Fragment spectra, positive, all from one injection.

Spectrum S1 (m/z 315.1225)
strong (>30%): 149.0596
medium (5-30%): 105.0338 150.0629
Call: Likely Diethylene glycol dibenzoate, O=C(OCCOCCOC(=O)c1ccccc1)c1ccccc1 or a close isomer (C18H18O5, [M+H]+). (p = 0.89). tR 4.1 min.
Fragment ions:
- 149.0596 = C9H9O2+ (C9H10O3 lost)
- 105.0338 = C7H5O+
Ranked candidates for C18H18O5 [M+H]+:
- Diethylene glycol dibenzoate, O=C(OCCOCCOC(=O)c1ccccc1)c1ccccc1 42%
- other 58%

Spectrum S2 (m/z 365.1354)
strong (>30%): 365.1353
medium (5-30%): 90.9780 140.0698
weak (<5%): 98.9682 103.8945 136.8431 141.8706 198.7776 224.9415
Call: Best ion formula, uncertain: C20H22NaO5+. Another ion of the same compound would help confirm this. tR 4.1 min.

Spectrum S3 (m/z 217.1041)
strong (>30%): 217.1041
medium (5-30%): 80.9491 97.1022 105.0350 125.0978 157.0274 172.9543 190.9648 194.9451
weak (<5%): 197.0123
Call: Reads as inorganic or metal-containing ion. A better scan would help confirm this. (p = 0.78). tR 4.1 min.

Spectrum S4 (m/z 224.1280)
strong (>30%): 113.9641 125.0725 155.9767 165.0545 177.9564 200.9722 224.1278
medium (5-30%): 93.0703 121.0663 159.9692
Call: Ion formula C12H18NO3+; adduct and structure open. Another ion of the same compound would help confirm this. Some main peaks are unassigned, so the spectrum may be mixed. tR 4.1 min.

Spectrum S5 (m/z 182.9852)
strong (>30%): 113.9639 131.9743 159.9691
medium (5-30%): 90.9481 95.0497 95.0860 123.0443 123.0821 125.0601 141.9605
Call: Likely iron adduct ion: FeC5H7N2O2+. A better scan would help confirm this. (p = 0.92). tR 4.1 min.

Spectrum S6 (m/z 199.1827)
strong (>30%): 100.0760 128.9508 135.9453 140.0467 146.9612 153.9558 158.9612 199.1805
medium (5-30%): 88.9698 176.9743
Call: Fragments with one fitting formula: 100.0760 C5H10NO+. tR 4.1 min.

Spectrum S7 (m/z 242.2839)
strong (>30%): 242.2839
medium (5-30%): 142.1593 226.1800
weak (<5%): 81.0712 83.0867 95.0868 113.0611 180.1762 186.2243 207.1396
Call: Ion formula C16H36N+; adduct and structure open. tR 4.1 min.

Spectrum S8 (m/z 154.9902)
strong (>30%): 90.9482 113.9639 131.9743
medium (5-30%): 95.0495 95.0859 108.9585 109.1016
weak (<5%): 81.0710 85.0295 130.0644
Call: Likely iron adduct ion: FeC4H7N2O+. (p = 0.92). tR 4.1 min.

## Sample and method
MS platform: Orbitrap (Q-Exactive)
Preparation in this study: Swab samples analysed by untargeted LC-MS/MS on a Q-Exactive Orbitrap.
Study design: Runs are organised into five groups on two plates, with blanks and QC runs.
Run type: pooled QC
